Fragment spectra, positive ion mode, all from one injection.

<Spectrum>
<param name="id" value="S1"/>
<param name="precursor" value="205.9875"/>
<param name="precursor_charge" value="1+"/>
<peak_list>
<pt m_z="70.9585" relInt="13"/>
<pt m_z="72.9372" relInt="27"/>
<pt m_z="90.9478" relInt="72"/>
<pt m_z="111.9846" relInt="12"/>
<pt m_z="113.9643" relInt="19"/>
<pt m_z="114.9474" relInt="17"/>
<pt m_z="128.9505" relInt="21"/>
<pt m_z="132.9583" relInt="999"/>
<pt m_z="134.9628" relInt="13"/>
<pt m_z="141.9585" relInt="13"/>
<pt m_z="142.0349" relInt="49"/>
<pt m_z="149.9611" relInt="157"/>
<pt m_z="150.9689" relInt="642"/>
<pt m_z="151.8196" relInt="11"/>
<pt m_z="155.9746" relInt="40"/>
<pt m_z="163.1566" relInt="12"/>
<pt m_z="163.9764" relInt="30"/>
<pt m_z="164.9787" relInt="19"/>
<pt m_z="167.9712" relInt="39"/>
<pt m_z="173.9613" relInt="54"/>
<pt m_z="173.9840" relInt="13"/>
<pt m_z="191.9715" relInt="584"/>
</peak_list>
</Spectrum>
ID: Reads as inorganic or metal-containing ion. Retention 0.8 min.

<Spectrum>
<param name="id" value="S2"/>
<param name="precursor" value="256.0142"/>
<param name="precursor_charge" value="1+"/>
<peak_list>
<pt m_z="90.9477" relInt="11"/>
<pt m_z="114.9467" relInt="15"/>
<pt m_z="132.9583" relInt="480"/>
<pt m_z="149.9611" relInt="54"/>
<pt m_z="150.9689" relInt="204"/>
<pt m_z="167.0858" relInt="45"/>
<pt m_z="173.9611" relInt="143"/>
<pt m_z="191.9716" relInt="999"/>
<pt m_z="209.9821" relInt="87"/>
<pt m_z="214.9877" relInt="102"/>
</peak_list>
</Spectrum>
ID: Reads as inorganic or metal-containing ion. Retention 1.0 min.

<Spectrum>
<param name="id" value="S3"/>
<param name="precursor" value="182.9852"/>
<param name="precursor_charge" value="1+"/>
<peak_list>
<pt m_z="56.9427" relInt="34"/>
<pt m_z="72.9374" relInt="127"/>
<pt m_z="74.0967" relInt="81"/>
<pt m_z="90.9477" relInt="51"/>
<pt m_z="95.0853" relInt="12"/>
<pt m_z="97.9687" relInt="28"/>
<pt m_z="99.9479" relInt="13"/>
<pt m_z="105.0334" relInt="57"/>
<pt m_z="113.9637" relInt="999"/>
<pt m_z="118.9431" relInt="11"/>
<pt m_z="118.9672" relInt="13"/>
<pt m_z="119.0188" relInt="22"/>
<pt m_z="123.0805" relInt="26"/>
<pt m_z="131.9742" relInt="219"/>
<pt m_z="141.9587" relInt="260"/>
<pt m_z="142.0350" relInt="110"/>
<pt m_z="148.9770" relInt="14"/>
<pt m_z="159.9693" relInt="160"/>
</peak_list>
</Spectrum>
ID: Reads as inorganic or metal-containing ion. Retention 1.0 min.

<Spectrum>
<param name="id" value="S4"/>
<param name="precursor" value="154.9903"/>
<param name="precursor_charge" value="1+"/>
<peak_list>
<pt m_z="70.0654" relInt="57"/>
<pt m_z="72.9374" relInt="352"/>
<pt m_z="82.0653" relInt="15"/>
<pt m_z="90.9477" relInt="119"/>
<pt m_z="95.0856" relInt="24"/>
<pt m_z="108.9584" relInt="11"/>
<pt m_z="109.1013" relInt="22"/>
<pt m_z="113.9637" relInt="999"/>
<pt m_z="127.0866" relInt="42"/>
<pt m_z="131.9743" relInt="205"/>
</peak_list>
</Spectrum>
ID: Reads as inorganic or metal-containing ion. Retention 1.0 min.

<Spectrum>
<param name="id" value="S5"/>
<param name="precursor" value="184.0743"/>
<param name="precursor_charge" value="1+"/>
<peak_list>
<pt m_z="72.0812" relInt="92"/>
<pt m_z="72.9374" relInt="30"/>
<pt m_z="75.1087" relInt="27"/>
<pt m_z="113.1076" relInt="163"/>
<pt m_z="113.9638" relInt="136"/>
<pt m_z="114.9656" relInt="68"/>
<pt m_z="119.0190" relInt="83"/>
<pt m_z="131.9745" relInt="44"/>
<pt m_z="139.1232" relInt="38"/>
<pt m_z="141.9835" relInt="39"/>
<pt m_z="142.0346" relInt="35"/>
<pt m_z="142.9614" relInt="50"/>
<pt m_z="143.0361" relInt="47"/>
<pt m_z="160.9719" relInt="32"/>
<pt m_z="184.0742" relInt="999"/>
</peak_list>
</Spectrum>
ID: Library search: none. Formula: undetermined. Retention 1.0 min.

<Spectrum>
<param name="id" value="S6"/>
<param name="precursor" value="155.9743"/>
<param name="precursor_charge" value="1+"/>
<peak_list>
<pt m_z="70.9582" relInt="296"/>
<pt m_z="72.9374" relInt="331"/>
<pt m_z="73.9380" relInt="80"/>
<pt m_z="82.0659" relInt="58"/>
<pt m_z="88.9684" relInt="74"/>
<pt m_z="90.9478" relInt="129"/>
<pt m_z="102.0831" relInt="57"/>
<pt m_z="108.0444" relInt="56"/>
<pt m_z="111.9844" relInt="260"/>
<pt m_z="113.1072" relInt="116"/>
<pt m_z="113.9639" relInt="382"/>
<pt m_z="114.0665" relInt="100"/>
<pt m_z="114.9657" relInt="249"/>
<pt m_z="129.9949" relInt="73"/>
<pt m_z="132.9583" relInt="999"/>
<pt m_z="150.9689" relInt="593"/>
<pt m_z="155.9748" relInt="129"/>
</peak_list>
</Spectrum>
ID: Reads as inorganic or metal-containing ion. Retention 1.0 min.

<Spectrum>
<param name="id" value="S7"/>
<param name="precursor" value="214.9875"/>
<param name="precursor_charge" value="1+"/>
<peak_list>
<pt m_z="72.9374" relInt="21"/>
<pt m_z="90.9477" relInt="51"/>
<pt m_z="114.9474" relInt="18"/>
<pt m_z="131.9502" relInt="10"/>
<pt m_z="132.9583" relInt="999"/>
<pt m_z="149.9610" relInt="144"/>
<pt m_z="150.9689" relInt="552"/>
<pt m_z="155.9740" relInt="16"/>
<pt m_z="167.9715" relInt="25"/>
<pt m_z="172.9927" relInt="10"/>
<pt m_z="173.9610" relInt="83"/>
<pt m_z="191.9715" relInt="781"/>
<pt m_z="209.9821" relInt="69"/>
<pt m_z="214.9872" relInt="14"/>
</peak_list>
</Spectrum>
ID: Reads as inorganic or metal-containing ion. Retention 1.0 min.

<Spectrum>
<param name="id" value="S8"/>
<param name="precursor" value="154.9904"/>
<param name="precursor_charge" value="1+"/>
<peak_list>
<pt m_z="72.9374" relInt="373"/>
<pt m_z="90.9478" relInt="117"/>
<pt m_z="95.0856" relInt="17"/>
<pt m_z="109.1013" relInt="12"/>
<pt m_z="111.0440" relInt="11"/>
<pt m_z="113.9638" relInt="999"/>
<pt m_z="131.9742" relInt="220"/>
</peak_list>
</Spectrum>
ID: Reads as inorganic or metal-containing ion. Retention 1.3 min.

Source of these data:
Acquired on: Q Exactive
Preparation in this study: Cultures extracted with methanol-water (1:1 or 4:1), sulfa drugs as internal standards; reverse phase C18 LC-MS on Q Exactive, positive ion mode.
Run details: extract: methanol-water 1:1; time: 120 h; medium: PBS 1x enriched with chemical compounds; method: reverse phase C18, positive mode, Q Exactive; run type: medium control; setting: anaerobic
Data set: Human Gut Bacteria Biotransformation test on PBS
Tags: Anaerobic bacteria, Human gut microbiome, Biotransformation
